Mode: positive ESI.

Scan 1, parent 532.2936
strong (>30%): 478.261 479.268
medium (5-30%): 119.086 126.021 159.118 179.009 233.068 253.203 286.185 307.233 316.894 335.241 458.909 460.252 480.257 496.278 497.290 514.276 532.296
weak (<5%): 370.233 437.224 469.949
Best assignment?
Tentative composition C26H46NO8S+. A better scan would help confirm this. Confidence 0.89. RT = 227 s.
Peak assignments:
  532.296 = C26H46NO8S+ precursor
  479.268 = C23H43O8S+
  460.252 = C26H38NO4S+
  335.241 = C21H35OS+
  286.185 = C15H28NO2S+
  159.118 = C12H15+
  119.086 = C9H11+
Chance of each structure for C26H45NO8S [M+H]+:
  CC(CCC(=O)NCCS(=O)(=O)O)C1CCC2(O)C3C(O)CC4CC(O)CC(O)C4(C)C3CCC12C 0.18
  CCC12CCC(O)CC1C(O)C(O)C1C3CCC(C(C)CCC(=O)NCCS(=O)(=O)O)C3C(O)CC12 0.10
  CC(CCC(=O)NCCS(=O)(=O)O)C1CCC2C3C(O)CC4C(O)C(O)CCC4(C)C3CC(O)C12C 0.05
  CC(CC(O)C(=O)NCCS(=O)(=O)O)C1CC(O)C2C3C(O)CC4CC(O)CCC4(C)C3CCC12C 0.04
  none of these 0.63

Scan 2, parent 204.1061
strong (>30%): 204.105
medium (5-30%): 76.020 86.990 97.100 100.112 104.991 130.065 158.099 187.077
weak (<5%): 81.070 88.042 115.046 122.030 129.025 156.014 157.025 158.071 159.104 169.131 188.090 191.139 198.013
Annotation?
Tentative composition C9H18NO2S+. RT = 145 s

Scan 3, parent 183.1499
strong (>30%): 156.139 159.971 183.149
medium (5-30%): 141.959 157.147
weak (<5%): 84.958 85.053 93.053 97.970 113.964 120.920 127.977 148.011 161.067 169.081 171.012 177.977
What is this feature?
Ion C10H19N2O+, likely [M+H]+ of C10H18N2O; structure open. A better scan would help confirm this. Confidence 0.86. RT = 181 s.
Peak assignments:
  183.149 = C10H19N2O+ precursor
  156.139 = C9H18NO+

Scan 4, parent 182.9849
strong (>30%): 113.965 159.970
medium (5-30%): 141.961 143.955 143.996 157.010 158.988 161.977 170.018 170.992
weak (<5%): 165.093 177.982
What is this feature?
Reads as inorganic or metal-containing ion. Confidence 0.80. RT = 249 s

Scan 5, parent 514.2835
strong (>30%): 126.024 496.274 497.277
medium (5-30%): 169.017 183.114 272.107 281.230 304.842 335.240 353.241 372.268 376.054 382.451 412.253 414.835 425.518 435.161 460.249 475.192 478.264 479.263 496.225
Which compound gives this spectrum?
Ion C26H44NO7S+, likely [M+H]+ of C26H43NO7S; structure open. Confidence 0.73. RT = 231 s.
Peak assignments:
  496.274 = C26H42NO6S+
  478.264 = C26H40NO5S+
  412.253 = C22H38NO4S+
  372.268 = C24H36O3+•
  281.230 = C18H33S+
  272.107 = C19H14NO+
  169.017 = C4H9O5S+
Chance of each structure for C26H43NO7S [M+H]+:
  7-oxo-taurodeoxycholate, CC(CCC(=O)NCCS(=O)(=O)O)C1CCC2C3C(=O)CC4CC(O)CCC4(C)C3CC(O)C12C 0.22
  CC(CCC(=O)NCCS(=O)(=O)O)C1CCC2C3C(O)CC4CC(O)CCC4(C)C3CC(=O)C12C 0.03
  none of these 0.75

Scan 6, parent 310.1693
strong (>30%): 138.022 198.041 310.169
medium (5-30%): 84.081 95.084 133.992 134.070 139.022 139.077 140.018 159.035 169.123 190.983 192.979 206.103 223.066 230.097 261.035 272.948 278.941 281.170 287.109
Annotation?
Fragments with one fitting formula: 84.081 C5H10N+. RT = 244 s

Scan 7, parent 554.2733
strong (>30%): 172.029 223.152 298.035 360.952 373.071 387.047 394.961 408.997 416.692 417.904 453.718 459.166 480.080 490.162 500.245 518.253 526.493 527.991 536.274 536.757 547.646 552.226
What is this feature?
Tentative composition C26H45NNaO8S+. A better scan would help confirm this. RT = 226 s

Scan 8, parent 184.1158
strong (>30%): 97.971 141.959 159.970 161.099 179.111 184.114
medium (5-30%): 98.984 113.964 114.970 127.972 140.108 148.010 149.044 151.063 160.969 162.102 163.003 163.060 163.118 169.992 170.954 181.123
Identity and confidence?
No confident match or formula. RT = 189 s

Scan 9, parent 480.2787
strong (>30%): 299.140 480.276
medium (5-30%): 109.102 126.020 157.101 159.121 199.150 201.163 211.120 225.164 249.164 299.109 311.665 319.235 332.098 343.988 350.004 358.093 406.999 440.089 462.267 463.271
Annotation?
Composition C26H42NO5S+; not identified further. A better scan would help confirm this. RT = 220 s

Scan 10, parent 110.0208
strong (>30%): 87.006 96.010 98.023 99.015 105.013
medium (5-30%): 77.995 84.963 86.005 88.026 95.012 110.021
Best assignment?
Neutral losses: CH4O to 77.995. RT = 240 s

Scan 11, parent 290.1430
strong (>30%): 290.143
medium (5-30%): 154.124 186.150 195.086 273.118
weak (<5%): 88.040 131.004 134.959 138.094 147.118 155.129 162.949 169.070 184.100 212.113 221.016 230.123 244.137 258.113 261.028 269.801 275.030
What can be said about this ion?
Neutral losses: NH3 to 273.118, CH2O2 to 244.137, C2H4O2 to 230.123. Fragments with one fitting formula: 154.124 C9H16NO+, 147.118 C11H15+, 88.040 C3H6NO2+. Formula candidates: C13H24NO4S+ (score 0.30, explains 42%). RT = 184 s

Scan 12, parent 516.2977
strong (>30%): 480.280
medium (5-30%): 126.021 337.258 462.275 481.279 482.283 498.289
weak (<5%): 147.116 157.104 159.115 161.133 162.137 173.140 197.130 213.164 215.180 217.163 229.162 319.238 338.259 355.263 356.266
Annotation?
Tentative composition C26H46NO7S+. This ion alone may not settle the call. Confidence 0.81. RT = 218 s.
Peak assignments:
  498.289 = C26H44NO6S+
  480.280 = C26H42NO5S+
  355.263 = C24H35O2+
  229.162 = C13H25OS+
  126.021 = C2H8NO3S+

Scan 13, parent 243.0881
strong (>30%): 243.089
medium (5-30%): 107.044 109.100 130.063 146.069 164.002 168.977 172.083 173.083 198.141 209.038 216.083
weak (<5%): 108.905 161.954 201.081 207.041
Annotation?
Tentative composition C12H11N4O2+. RT = 166 s

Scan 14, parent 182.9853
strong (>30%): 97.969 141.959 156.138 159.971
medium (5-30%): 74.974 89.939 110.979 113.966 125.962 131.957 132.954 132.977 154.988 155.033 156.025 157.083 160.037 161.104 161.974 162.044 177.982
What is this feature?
Reads as inorganic or metal-containing ion. Confidence 0.65. RT = 194 s

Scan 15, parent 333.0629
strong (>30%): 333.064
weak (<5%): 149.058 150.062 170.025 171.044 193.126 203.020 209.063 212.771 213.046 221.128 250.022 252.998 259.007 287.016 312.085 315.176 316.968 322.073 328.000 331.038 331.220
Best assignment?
Composition C12H14N4NaO4S+; not identified further. This ion alone may not settle the call. RT = 194 s

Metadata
Organism: Mus musculus
Mass spectrometer: Bruker impact HD (Q-TOF)
Preparation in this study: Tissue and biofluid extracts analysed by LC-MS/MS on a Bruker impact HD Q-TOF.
Run details: time: embryonic day 17.5; treatment: poly(I:C) (maternal immune stimulation); material: fetal intestine
Title: Maternal and fetal metabolites during MIA (mouse) E17.5
